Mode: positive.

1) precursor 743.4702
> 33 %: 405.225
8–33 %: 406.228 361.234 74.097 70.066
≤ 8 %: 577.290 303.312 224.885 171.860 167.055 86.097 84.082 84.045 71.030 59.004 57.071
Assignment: Low-mass fragments fit 84.045 C4H6NO+, 74.097 C4H12N+, 70.066 C4H8N+. RT = 4.4 min

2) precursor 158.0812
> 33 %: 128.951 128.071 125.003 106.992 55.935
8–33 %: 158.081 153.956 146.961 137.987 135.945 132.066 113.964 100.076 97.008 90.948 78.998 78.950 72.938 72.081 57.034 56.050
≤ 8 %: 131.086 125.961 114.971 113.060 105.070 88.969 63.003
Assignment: Precursor loses CH2O to 128.071, C3H2O3 to 72.081. Composition C7H12NO3+; not identified further. Possibly formed in the source. Much of the strong signal is not assigned to this ion. RT = 4.4 min

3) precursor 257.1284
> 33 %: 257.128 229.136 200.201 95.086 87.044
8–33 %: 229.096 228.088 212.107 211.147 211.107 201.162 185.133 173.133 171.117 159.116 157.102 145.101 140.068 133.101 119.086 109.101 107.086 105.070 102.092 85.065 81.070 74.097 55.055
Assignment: Precursor loses CH3NO to 212.107. Tentative composition C15H17N2O2+. The call may need more than this one scan. Confidence 0.63. RT = 4.4 min

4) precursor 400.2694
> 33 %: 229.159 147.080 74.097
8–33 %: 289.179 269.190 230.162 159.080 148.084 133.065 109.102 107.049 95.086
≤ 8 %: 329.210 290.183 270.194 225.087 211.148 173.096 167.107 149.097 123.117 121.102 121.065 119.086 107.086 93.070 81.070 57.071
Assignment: Assigned ions: 289.179 C18H25O3+, 147.080 C10H11O+, 74.097 C4H12N+. Tentative composition C21H38NO6+. Confidence 0.74. RT = 4.4 min

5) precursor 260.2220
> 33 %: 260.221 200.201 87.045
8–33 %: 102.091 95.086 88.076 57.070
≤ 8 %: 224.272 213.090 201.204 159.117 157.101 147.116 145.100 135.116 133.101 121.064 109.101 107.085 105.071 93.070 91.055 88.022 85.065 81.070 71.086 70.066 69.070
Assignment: Precursor loses C2H4O2 to 200.201. Main product ions: 200.201 C12H26NO+, 88.076 C4H10NO+, 87.045 C4H7O2+. C14H30NO3+; most likely C14H29NO3 as [M+H]+. No structure assigned. Confidence 0.85. RT = 4.5 min.
Possible structures for C14H29NO3 [M+H]+ (probability): 15% CCCCCCCCN(CCO)CCOC(C)=O (in silico) | 85% something else

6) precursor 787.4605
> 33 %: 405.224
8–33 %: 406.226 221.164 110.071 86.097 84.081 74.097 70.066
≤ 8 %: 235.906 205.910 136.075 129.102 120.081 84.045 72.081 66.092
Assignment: Low-mass fragments fit 136.075 C8H10NO+, 120.081 C8H10N+, 110.071 C5H8N3+, 86.097 C5H12N+, 84.045 C4H6NO+, 74.097 C4H12N+, 70.066 C4H8N+. Possible markers: 86.097 (leucine or isoleucine immonium), 70.066 (proline immonium). RT = 4.5 min

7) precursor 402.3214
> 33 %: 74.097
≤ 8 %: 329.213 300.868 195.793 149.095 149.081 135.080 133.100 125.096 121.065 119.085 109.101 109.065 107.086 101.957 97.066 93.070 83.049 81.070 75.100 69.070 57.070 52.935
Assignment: Fragments: 74.097 C4H12N+, 57.070 C4H9+. Tentative composition C22H44NO5+. Confidence 0.51. RT = 4.5 min

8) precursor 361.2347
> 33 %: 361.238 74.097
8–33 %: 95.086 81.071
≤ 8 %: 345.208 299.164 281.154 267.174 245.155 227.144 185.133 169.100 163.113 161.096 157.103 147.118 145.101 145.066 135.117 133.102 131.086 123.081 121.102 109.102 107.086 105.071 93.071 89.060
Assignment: Low-mass fragments fit 131.086 C10H11+, 109.102 C8H13+, 89.060 C4H9O2+. RT = 4.5 min

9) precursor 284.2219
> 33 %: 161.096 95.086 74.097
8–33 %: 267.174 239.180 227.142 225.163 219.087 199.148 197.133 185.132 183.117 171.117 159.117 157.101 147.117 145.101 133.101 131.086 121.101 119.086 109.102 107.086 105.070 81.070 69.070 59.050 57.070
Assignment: Assigned ions: 109.102 C8H13+, 107.086 C8H11+, 95.086 C7H11+, 81.070 C6H9+. Tentative composition C16H30NO3+. Confidence 0.89. RT = 4.6 min

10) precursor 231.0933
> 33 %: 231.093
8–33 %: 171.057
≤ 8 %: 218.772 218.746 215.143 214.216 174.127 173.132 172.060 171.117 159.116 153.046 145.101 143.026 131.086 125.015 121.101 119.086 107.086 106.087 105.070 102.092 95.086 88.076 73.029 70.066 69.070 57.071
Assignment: Low-mass fragments fit 88.076 C4H10NO+, 70.066 C4H8N+. RT = 4.6 min

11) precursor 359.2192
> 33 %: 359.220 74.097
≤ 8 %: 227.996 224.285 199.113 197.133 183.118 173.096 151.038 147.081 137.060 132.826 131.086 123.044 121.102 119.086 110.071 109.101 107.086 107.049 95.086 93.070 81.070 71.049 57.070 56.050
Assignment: Tentative composition C20H32NaO4+. This scan alone may not settle the call. RT = 4.6 min

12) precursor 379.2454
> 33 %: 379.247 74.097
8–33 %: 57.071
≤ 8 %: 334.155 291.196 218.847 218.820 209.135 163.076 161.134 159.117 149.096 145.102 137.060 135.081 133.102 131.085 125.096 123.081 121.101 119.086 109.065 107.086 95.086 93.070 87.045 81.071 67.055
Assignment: Tentative composition C20H36NaO5+. The call may need more than this one scan. RT = 4.6 min

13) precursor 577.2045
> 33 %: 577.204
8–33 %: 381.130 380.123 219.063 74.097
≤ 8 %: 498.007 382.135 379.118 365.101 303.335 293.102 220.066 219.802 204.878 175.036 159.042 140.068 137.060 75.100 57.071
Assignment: Peaks explained: 365.101 C19H18NaO6+, 219.063 C10H12NaO4+, 175.036 C8H8NaO3+, 57.071 C4H9+. Tentative composition C30H34NaO10+. RT = 4.6 min

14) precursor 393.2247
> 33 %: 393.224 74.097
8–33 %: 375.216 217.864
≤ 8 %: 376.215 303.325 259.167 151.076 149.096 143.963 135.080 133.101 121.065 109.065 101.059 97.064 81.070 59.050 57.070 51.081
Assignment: Precursor loses H2O to 375.216. Tentative composition C20H34NaO6+. Another ion of the same compound would help confirm this. Much of the strong signal is not assigned to this ion. RT = 4.6 min

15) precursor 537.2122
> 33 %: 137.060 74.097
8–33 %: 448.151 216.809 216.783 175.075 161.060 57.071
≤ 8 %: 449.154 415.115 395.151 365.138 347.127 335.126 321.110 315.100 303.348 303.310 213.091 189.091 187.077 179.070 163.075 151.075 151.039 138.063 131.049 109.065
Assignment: Main product ions: 189.091 C12H13O2+, 175.075 C11H11O2+, 161.060 C10H9O2+, 137.060 C8H9O2+, 131.049 C9H7O+, 57.071 C4H9+. Tentative composition C30H33O9+. RT = 4.6 min

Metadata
Source given for the study: environmental samples
Acquired on: Q Exactive HF
Preparation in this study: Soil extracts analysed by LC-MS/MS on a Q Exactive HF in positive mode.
Setting: forest
Method: positive mode LC-MS/MS, Q Exactive HF
Material: forest soil
Study: Tuebingen Forest Soil Meta-Metabolome
Accession: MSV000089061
